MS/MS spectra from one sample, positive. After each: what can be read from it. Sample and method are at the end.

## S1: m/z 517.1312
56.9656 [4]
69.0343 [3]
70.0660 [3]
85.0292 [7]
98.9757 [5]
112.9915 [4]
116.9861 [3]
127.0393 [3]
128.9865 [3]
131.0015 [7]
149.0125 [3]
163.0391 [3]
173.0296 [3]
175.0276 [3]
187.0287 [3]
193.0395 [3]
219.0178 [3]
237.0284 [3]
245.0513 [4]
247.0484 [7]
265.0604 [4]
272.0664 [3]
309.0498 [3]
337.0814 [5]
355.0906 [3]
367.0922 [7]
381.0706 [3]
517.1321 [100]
Low-mass fragments fit 127.0393 C6H7O3+. No confident formula. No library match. Energy setting: 27.5.

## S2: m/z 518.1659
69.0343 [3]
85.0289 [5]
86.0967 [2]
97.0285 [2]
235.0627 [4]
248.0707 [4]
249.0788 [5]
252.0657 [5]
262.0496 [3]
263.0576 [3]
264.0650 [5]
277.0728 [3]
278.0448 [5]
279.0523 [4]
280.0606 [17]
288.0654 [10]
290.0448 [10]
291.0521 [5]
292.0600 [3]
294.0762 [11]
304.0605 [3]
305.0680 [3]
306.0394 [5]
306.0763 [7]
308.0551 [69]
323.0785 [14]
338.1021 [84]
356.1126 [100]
Ion formula probably C25H28NO11+. Confidence 0.53. Energy setting: 27.5.
Fragment ions: m/z 356.1126 C19H18NO6+ | m/z 338.1021 C19H16NO5+ | m/z 323.0785 C18H13NO5+• | m/z 308.0551 C17H10NO5+ | m/z 306.0763 C18H12NO4+ | m/z 294.0762 C17H12NO4+ | m/z 280.0606 C16H10NO4+ | m/z 264.0650 C16H10NO3+ | m/z 252.0657 C15H10NO3+ | m/z 85.0289 C4H5O2+

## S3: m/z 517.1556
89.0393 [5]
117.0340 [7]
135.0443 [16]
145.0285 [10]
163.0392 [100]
Tentatively O=C(C=Cc1ccc(OC2OC(CO)C(O)C(O)C2O)c(O)c1)OC1CC(O)(C(=O)O)CC(O)C1O or a related isomer (C22H28O14, [M+H]+). Confidence 0.52. Energy setting: 27.5.
Fragment ions: m/z 163.0392 C9H7O3+ | m/z 145.0285 C9H5O2+ | m/z 135.0443 C8H7O2+ | m/z 117.0340 C8H5O+ | m/z 89.0393 C7H5+
Possible structures for C22H28O14 [M+H]+ (probability): 0.13 O=C(C=Cc1ccc(OC2OC(CO)C(O)C(O)C2O)c(O)c1)OC1CC(O)(C(=O)O)CC(O)C1O | 0.06 4-O-(4-O-glucopyranosylcaffeoyl)quinic acid, O=C(C=Cc1ccc(OC2OC(CO)C(O)C(O)C2O)c(O)c1)OC1C(O)CC(O)(C(=O)O)CC1O | 0.81 something else

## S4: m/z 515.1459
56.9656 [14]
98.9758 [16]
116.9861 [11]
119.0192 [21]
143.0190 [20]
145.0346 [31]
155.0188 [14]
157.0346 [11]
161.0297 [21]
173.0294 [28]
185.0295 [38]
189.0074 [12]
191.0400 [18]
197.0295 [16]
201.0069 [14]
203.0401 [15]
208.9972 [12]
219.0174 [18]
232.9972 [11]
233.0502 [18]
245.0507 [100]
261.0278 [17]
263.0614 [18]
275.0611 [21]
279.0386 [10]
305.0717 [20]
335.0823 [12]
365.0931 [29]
Precursor loses C6H12O6 to 335.0823, C12H20O10 to 191.0400. Formula candidates: C23H28N2NaO8S+, score 0.37. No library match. Energy setting: 27.5.

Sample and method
Species named by the depositors: Liriodendron chinense
MS platform: Q Exactive
Data set: Reference metabolome of Liriodendron chinense, several tissues, redundant spectra removed
